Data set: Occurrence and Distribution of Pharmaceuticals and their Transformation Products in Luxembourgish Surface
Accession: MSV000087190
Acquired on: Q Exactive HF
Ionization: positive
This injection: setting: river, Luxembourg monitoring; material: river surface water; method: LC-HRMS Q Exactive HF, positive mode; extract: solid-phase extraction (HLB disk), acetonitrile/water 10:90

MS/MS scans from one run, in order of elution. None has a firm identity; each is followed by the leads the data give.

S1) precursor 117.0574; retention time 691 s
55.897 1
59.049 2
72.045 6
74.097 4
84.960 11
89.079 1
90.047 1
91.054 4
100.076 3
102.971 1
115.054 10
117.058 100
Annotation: Precursor loses HCN to 90.047. Formula: undetermined. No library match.

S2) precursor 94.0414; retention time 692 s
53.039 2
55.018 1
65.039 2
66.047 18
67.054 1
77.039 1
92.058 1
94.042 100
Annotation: Precursor loses CO to 66.047. Fragments with one fitting formula: 65.039 C5H5+, 55.018 C3H3O+, 53.039 C4H5+. Formula: undetermined. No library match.

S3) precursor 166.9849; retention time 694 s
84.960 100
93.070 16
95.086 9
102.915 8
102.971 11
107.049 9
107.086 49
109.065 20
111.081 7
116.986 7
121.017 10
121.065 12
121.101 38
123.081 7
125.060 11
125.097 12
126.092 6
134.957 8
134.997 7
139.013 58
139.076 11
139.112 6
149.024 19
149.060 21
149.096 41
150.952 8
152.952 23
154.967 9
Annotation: Formula: undetermined. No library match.

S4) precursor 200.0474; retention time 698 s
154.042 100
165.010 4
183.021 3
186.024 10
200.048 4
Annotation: Tentatively Fenclonine, NC(Cc1ccc(Cl)cc1)C(=O)O (C9H10ClNO2, [M+H]+). Likely class: Carboxylic acids and derivatives.
Peaks: 200.048 C9H11ClNO2+ (precursor); 165.010 C9H6ClO+ loss of H2O + NH3; 154.042 C8H9ClN+ loss of CH2O2
Candidates for C9H10ClNO2 [M+H]+, with the chance of each: Fenclonine, NC(Cc1ccc(Cl)cc1)C(=O)O (57%); other (43%)

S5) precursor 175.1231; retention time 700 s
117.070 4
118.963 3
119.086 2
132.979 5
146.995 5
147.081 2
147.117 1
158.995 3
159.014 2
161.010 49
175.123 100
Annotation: Best ion formula, uncertain: C11H15N2+. This ion alone may not settle the call.

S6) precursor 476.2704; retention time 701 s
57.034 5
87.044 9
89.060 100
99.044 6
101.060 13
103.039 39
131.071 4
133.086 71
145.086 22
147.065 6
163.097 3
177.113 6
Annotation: Likely formula C19H38O12 ([M+NH4]+, ion C19H42NO12+).
Peaks: 177.113 C8H17O4+; 147.065 C6H11O4+; 145.086 C7H13O3+; 133.086 C6H13O3+; 103.039 C4H7O3+; 101.060 C5H9O2+; 99.044 C5H7O2+; 89.060 C4H9O2+; 87.044 C4H7O2+; 57.034 C3H5O+

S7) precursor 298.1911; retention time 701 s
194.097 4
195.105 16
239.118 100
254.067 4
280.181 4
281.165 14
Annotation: [M+H]+ of C18H23N3O, probably mono-isopropyl-disopyramide, CC(C)NCCC(C(N)=O)(c1ccccc1)c1ccccn1. Likely class: Pyridines and derivatives.
Peaks: 281.165 C18H21N2O+ loss of NH3; 280.181 C18H22N3+ loss of H2O; 239.118 C15H15N2O+ (piece *CCC(C(N)=O)(c1ccccc1)c1ccccn1); 195.105 C14H13N+•; 194.097 C14H12N+
Candidates for C18H23N3O [M+H]+, with the chance of each: mono-isopropyl-disopyramide, CC(C)NCCC(C(N)=O)(c1ccccc1)c1ccccn1 (79%); other (21%)

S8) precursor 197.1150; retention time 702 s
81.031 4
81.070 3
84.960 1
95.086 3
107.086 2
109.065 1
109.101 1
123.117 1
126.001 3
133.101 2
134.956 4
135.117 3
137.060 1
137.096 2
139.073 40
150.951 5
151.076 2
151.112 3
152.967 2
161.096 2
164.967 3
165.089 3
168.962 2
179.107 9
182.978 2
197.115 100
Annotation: Likely formula C9H18O3 ([M+Na]+, ion C9H18NaO3+).
Peaks: 197.115 C9H18NaO3+ (precursor); 165.089 C8H14NaO2+ loss of CH4O; 139.073 C6H12NaO2+ loss of C3H6O; 137.096 C9H13O+ loss of H5NaO2; 107.086 C8H11+ loss of CH7NaO3; 95.086 C7H11+; 81.070 C6H9+; 81.031 C3H6NaO+

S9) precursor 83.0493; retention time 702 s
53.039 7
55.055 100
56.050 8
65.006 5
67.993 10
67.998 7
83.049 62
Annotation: Best ion formula, uncertain: C5H7O+.
Peaks: 83.049 C5H7O+ (precursor); 55.055 C4H7+ loss of CO; 53.039 C4H5+ loss of CH2O

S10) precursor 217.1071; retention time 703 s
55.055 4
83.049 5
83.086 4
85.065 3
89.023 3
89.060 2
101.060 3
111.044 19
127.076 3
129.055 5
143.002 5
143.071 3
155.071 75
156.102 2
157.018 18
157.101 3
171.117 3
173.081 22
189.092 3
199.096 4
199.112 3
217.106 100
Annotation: Likely formula C10H16O5 ([M+H]+, ion C10H17O5+).
Peaks: 217.106 C10H17O5+ (precursor); 199.096 C10H15O4+ loss of H2O; 173.081 C8H13O4+ loss of C2H4O; 155.071 C8H11O3+ loss of C2H6O2; 129.055 C6H9O3+ loss of C4H8O2; 127.076 C7H11O2+ loss of C3H6O3; 111.044 C6H7O2+; 101.060 C5H9O2+; 83.086 C6H11+; 83.049 C5H7O+; 55.055 C4H7+
Candidates, with the chance of each: Lactone G (AA-DEG), O=C1CCCCC(=O)OCCOCCO1 as [M+H]+ (21%); bis(2-hydroxyethyl) hexanedioate, O=C(CCCCC(=O)OCCO)OCCO as [M+H-H2O]+ (6%); other (73%)

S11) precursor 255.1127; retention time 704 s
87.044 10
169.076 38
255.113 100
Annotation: Best ion formula, uncertain: C15H15N2O2+.
Peaks: 255.113 C15H15N2O2+ (precursor); 169.076 C11H9N2+ loss of C4H6O2; 87.044 C4H7O2+

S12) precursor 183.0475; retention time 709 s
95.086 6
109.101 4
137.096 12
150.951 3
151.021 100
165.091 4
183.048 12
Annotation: Best ion formula, uncertain: C9H11O2S+.
Peaks: 183.048 C9H11O2S+ (precursor); 151.021 C8H7OS+ loss of CH4O; 95.086 C7H11+ loss of C2O2S

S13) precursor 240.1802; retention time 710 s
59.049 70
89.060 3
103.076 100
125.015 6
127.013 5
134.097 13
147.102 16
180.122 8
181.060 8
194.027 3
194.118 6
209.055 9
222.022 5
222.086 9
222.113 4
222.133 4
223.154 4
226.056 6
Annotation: Tentatively Tetraglyme, COCCOCCOCCOCCOC (C10H22O5, [M+NH4]+). A better scan would help confirm this.
Peaks: 147.102 C7H15O3+ loss of C3H11NO2; 103.076 C5H11O2+; 59.049 C3H7O+
Candidates for C10H22O5 [M+NH4]+, with the chance of each: Tetraglyme, COCCOCCOCCOCCOC (57%); other (43%)

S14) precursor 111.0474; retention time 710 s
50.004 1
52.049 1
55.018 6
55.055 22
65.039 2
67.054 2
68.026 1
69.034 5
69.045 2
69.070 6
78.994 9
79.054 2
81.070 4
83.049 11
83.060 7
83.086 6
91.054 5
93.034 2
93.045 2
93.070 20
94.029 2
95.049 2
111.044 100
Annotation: Formula: undetermined. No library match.

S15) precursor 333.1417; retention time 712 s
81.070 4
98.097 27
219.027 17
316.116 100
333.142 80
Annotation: Tentatively Flecainide meta-O-dealkylated, O=C(NCC1CCCCN1)c1cc(O)ccc1OCC(F)(F)F (C15H19F3N2O3, [M+H]+).
Peaks: 333.142 C15H20F3N2O3+ (precursor); 316.116 C15H17F3NO3+ loss of NH3; 219.027 C9H6F3O3+; 98.097 C6H12N+
Candidates for C15H19F3N2O3 [M+H]+, with the chance of each: Flecainide meta-O-dealkylated, O=C(NCC1CCCCN1)c1cc(O)ccc1OCC(F)(F)F (69%); other (31%)

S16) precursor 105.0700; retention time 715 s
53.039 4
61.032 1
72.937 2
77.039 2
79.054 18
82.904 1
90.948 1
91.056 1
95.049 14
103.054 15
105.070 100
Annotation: Ion formula C8H9+; adduct and structure open.

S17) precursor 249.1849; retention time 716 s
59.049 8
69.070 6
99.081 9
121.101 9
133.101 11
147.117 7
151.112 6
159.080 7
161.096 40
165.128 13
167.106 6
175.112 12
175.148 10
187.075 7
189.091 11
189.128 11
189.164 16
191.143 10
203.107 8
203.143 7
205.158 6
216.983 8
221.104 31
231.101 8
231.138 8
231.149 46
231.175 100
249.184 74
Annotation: Likely formula C16H24O2 ([M+H]+, ion C16H25O2+).
Peaks: 249.184 C16H25O2+ (precursor); 231.175 C16H23O+ loss of H2O; 203.143 C14H19O+ loss of C2H6O; 191.143 C13H19O+ loss of C3H6O; 189.164 C14H21+ loss of C2H4O2; 189.128 C13H17O+ loss of C3H8O; 175.148 C13H19+ loss of C3H6O2; 175.112 C12H15O+ loss of C4H10O; 167.106 C10H15O2+ loss of C6H10; 165.128 C11H17O+ loss of C5H8O; 161.096 C11H13O+ loss of C5H12O; 151.112 C10H15O+ loss of C6H10O; 147.117 C11H15+; 133.101 C10H13+; 121.101 C9H13+; 99.081 C6H11O+; 69.070 C5H9+; 59.049 C3H7O+

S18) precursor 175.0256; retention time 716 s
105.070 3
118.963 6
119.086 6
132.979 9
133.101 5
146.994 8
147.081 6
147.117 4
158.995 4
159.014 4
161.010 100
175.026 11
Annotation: Probably not a sample metabolite as such: calcium adduct ion, CaC3H12O4Na+.

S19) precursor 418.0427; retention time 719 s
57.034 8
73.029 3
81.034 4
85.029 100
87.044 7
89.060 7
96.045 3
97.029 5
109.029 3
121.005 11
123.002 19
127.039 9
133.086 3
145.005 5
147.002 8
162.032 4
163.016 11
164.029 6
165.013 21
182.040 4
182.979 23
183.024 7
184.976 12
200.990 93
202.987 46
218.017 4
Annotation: Fragments with one fitting formula: 127.039 C6H7O3+, 97.029 C5H5O2+, 89.060 C4H9O2+, 87.044 C4H7O2+, 85.029 C4H5O2+, 57.034 C3H5O+. Formula: undetermined. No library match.
